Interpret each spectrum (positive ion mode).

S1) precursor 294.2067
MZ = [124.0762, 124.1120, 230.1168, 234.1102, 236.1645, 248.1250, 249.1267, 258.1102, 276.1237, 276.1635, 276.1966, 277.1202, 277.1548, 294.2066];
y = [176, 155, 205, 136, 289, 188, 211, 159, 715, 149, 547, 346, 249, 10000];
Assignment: Ion formula probably C17H28NO3+. RT = 210 s

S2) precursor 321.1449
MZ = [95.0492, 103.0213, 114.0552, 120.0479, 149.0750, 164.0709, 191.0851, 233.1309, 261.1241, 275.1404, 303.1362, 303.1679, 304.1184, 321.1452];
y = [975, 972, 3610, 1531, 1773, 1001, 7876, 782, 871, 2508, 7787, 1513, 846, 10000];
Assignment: Likely formula C16H20N2O5 ([M+H]+, ion C16H21N2O5+). RT = 225 s

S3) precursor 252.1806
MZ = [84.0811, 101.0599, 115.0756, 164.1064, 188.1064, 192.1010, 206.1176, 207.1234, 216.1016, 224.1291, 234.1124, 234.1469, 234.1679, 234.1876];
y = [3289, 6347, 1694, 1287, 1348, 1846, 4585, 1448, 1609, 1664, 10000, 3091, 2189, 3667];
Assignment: Unknown. RT = 225 s

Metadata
Source given for the study: environmental samples
Acquired on: Q Exactive
Study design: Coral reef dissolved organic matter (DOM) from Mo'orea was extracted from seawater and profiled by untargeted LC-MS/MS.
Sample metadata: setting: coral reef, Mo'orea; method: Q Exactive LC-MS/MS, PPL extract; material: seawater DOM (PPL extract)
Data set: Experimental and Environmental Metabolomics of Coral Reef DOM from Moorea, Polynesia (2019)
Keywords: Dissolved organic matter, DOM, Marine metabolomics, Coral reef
